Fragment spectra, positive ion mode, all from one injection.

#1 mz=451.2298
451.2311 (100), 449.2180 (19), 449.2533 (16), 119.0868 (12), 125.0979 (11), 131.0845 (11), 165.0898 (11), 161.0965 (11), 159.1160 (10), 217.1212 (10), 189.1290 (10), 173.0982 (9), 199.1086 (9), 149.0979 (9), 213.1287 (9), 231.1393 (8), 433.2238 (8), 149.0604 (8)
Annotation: Ion formula probably C24H35O8+. This scan alone may not settle the call. Retention time: 3.7 min.

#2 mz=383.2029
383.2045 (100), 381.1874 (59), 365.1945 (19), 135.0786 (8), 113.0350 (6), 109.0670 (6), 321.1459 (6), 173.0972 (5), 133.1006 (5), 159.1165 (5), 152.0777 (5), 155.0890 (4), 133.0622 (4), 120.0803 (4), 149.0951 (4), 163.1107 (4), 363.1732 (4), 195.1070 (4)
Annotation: Fragments with one fitting formula: 159.1165 C12H15+, 133.1006 C10H13+, 120.0803 C8H10N+. No formula scored well. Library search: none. Retention time: 3.0 min.

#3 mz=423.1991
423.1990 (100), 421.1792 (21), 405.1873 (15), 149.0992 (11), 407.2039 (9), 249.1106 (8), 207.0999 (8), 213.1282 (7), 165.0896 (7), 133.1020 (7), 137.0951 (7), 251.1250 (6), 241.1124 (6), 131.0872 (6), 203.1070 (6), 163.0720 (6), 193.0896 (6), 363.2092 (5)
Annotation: Ion formula probably C20H32NaO8+. This scan alone may not settle the call. Retention time: 3.2 min.

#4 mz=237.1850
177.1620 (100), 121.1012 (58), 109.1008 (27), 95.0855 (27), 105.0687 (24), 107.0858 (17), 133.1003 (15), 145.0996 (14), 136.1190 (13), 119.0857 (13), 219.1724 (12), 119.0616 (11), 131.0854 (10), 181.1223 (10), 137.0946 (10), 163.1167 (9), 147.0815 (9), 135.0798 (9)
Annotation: The ion is C15H25O2+. This scan alone may not settle the call. Retention time: 3.3 min.

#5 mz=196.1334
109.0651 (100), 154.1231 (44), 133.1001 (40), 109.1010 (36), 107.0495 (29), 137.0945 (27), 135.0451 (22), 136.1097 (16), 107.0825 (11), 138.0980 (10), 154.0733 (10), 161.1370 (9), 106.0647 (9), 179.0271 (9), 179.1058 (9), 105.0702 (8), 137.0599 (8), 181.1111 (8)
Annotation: The ion is C11H18NO2+. This scan alone may not settle the call. (p = 0.97). Retention time: 3.0 min.
Fragment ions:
- 105.0702 C8H9+ (C3H9NO2 lost)
- 107.0495 C7H7O+ (C4H11NO lost)
- 109.0651 C7H9O+ (C4H9NO lost)
- 109.1010 C8H13+ (C3H5NO2 lost)
- 133.1001 C10H13+ (CH5NO2 lost)
- 137.0599 C8H9O2+ (C3H9N lost)
- 154.1231 C9H16NO+ (C2H2O lost)
- 179.1058 C11H15O2+ (NH3 lost)

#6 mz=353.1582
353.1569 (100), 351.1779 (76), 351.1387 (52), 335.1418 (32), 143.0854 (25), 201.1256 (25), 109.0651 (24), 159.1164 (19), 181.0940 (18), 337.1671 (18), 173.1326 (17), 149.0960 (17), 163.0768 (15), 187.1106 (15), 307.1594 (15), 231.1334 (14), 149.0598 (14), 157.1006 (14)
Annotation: Fragments with one fitting formula: 173.1326 C13H17+, 159.1164 C12H15+, 157.1006 C12H13+, 149.0960 C10H13O+, 143.0854 C11H11+, 109.0651 C7H9O+. No formula scored well. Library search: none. Retention time: 3.3 min.

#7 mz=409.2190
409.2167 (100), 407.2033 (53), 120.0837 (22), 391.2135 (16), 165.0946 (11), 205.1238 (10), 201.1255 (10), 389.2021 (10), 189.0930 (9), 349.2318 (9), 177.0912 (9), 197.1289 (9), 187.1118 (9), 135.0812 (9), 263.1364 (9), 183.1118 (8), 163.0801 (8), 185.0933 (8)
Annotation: No formula scored well. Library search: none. Retention time: 3.5 min.

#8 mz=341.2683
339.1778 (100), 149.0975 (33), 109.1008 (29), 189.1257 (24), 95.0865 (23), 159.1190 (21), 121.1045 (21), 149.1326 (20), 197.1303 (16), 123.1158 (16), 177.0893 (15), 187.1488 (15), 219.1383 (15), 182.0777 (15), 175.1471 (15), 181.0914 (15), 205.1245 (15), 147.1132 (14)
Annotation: Ion formula probably C20H37O4+. Some main peaks are unassigned, so the spectrum may be mixed. Retention time: 3.6 min.

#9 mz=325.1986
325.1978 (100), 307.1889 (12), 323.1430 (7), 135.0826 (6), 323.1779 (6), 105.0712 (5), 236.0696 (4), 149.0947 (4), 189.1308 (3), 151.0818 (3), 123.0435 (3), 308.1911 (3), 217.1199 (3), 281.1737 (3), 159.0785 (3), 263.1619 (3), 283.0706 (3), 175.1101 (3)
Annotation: Ion formula probably C16H30NaO5+. This scan alone may not settle the call. Retention time: 3.2 min.

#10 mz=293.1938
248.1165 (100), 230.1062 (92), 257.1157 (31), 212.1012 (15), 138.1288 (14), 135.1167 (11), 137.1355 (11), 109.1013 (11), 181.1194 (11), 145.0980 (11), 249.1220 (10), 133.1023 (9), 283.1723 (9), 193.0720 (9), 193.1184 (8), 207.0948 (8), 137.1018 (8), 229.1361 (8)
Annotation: Fragments with one fitting formula: 135.1167 C10H15+, 109.1013 C8H13+. No formula scored well. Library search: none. Retention time: 3.5 min.

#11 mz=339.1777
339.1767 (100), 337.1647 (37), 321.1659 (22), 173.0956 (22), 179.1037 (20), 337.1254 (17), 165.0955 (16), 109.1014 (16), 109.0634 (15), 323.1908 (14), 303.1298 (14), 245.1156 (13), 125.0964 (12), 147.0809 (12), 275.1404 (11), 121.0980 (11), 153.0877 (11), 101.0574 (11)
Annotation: Fragments with one fitting formula: 125.0964 C8H13O+, 109.1014 C8H13+. No formula scored well. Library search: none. Retention time: 3.2 min.

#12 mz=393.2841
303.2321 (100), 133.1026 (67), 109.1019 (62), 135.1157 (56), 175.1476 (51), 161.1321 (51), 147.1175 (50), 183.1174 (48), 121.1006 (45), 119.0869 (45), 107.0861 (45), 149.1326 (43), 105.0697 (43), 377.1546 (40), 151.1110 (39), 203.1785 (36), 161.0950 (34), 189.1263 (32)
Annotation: Fragments with one fitting formula: 161.1321 C12H17+, 149.1326 C11H17+, 147.1175 C11H15+, 121.1006 C9H13+, 109.1019 C8H13+, 107.0861 C8H11+, 105.0697 C8H9+. No formula scored well. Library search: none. Retention time: 3.2 min.

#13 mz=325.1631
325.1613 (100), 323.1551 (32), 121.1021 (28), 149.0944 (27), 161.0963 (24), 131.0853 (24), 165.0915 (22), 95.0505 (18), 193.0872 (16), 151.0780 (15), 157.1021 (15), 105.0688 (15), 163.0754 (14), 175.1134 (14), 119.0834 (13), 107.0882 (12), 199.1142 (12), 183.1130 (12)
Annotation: Fragments with one fitting formula: 165.0915 C10H13O2+, 131.0853 C10H11+. No formula scored well. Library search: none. Retention time: 3.3 min.

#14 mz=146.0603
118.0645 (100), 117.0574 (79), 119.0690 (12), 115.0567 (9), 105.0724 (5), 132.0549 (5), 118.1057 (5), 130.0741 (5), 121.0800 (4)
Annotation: The ion is C9H8NO+. This scan alone may not settle the call. (p = 0.96). Retention time: 3.1 min.
Fragment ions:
- 117.0574 C8H7N+•
- 118.0645 C8H8N+ (CO lost)

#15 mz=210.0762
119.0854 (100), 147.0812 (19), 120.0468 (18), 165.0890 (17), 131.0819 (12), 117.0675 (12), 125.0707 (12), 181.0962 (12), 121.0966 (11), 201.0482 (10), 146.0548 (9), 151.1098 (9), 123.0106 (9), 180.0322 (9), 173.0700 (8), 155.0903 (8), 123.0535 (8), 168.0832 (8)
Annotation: Ion formula probably C10H12NO4+. Retention time: 3.2 min.

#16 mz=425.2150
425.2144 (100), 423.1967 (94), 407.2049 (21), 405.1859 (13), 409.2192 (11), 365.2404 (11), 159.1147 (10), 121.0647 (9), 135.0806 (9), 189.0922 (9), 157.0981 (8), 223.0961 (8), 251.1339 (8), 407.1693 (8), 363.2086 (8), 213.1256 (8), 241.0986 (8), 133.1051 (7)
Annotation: Losses from the precursor: H2O to 407.2049. Fragments with one fitting formula: 135.0806 C9H11O+, 121.0647 C8H9O+. No formula scored well. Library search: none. Retention time: 3.2 min.

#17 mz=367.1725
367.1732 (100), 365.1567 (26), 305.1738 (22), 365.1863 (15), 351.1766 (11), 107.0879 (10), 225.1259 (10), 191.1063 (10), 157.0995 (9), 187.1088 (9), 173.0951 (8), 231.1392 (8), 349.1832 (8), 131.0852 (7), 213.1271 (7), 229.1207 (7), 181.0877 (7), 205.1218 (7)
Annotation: Ion formula probably C17H28NaO7+. Retention time: 3.1 min.

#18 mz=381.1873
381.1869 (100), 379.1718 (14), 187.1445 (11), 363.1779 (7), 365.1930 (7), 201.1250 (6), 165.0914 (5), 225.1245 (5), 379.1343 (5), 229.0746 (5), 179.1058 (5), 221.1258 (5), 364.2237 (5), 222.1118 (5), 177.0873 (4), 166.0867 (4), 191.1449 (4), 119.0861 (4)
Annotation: Ion formula probably C18H30NaO7+. This scan alone may not settle the call. Retention time: 3.0 min.

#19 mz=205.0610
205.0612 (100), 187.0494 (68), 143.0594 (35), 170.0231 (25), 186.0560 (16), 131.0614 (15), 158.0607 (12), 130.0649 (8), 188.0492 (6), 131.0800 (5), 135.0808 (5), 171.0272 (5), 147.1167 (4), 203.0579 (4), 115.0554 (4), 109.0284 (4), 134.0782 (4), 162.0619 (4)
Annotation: Likely formula C10H8N2O3 ([M+H]+, ion C10H9N2O3+). (p = 0.84). Retention time: 3.2 min.
Possible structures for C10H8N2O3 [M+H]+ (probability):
- 7-methyl-4-oxo-1H-1,8-naphthyridine-3-carboxylic acid, Cc1ccc2c(O)c(C(=O)O)cnc2n1 6%
- Cc1cnc2cc(C(=O)O)c(O)cc2n1 (in silico) 3%
- 8-amino-4-oxoquinolizine-3-carboxylic acid, Nc1ccn2c(=O)c(C(=O)O)ccc2c1 3%
- none of these 88%
Fragment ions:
- 109.0284 C6H5O2+ (C4H4N2O lost)
- 130.0649 C9H8N+ (CHNO3 lost)
- 143.0594 C9H7N2+ (CH2O3 lost)
- 187.0494 C10H7N2O2+ (H2O lost)

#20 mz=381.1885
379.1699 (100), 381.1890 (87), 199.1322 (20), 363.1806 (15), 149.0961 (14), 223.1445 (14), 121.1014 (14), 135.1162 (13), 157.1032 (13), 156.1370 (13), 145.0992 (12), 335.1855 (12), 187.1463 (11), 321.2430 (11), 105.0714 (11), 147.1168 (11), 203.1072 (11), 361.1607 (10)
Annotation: Ion formula probably C20H29O7+. This scan alone may not settle the call. Retention time: 3.5 min.

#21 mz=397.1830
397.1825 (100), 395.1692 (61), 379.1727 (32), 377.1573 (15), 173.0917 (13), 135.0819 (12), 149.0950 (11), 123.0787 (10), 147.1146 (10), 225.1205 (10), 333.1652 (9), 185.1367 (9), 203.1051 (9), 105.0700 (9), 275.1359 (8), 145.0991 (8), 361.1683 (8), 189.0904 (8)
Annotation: Ion formula probably C18H30NaO8+. This scan alone may not settle the call. Retention time: 3.3 min.

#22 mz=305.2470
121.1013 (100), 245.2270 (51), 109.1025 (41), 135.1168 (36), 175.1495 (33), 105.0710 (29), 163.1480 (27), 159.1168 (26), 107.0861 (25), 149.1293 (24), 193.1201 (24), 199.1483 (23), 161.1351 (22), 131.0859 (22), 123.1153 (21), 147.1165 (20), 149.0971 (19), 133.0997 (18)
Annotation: The ion is C20H33O2+. Retention time: 3.6 min.

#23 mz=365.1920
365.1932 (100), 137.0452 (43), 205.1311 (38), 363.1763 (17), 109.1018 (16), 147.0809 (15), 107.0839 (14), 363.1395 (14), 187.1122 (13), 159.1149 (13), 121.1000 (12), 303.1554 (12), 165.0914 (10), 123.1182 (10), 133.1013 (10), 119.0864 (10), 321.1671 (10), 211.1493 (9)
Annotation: Ion formula probably C18H30NaO6+. This scan alone may not settle the call. Retention time: 3.6 min.

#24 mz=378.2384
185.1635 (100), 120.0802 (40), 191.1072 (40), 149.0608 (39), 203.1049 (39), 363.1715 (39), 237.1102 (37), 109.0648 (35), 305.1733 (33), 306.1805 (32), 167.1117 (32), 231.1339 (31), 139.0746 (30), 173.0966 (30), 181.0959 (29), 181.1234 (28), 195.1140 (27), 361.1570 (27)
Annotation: The ion is C20H32N3O4+. This scan alone may not settle the call. Retention time: 3.2 min.

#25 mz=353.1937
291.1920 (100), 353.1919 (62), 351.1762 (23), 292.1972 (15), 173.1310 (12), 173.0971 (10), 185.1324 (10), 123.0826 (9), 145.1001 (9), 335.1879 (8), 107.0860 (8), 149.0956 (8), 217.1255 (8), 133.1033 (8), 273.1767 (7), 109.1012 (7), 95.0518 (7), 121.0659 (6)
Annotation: Ion formula probably C17H30NaO6+. (p = 0.58). Retention time: 3.4 min.
Fragment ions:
- 107.0860 C8H11+
- 109.1012 C8H13+
- 145.1001 C11H13+
- 149.0956 C10H13O+
- 185.1324 C14H17+ (C3H13NaO6 lost)
- 291.1920 C16H28NaO3+ (CH2O3 lost)
- 353.1919 C17H30NaO6+ (precursor)

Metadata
Organism: Atta texana
MS platform: maXis
Extract: dichloromethane-methanol (2:1)
Material: fungus garden
Setting: fungus garden layer D
Method: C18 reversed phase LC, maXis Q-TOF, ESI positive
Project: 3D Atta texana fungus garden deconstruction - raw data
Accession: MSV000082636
